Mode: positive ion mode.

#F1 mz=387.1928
Very strong [> 50 %]: 175.015 [C6H8O4P+] 331.130 [C15H24O6P+ (loss of C4H8)] | Strong [15–50 %]: 275.067 [C11H16O6P+] 332.133 | Medium [4–15 %]: 83.050 [C5H7O+] 101.060 [C5H9O2+] 176.019 227.046 [C10H12O4P+] 231.078 [C10H16O4P+] 387.192 [C19H32O6P+ (precursor)] | Weak [≤ 4 %]: 276.071 333.136
Result: Ion formula probably C19H32O6P+. Observed at 285 s.
Ranked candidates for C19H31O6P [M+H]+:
CC(C)(C)c1ccc(OP2(=O)OCC(CO)(CO)CO2)c(C(C)(C)C)c1 (in silico): 0.18
something else: 0.82

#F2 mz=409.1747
Very strong [> 50 %]: 409.175 [C21H26N2NaO5+ (precursor)] | Weak [≤ 4 %]: 81.070 [C6H9+] 84.045 [C4H6NO+] 95.087 130.050 [C5H8NO3+] 148.062 241.079 [C8H14N2NaO5+] 241.108 [C12H17O5+] 351.189
Result: Ion formula probably C21H26N2NaO5+. Another ion of the same compound would help confirm this. Observed at 286 s.

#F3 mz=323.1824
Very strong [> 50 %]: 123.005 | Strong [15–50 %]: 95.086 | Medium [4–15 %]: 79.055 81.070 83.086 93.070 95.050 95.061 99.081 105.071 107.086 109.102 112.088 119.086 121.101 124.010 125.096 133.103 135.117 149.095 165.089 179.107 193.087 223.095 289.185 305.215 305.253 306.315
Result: By mass alone: 119.086 C9H11+, 109.102 C8H13+, 107.086 C8H11+, 99.081 C6H11O+, 95.086 C7H11+, 95.061 C5H7N2+, 93.070 C7H9+, 81.070 C6H9+, 79.055 C6H7+. Observed at 288 s.

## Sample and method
Source given for the study: Homo sapiens
Acquired on: Q Exactive
Preparation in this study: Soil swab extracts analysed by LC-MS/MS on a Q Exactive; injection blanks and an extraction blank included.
Material: soil beneath corpse left hip
Health: post rupture
Setting: pine forest
Time: 14 days since placement
Treatment: corpse decomposition
Study: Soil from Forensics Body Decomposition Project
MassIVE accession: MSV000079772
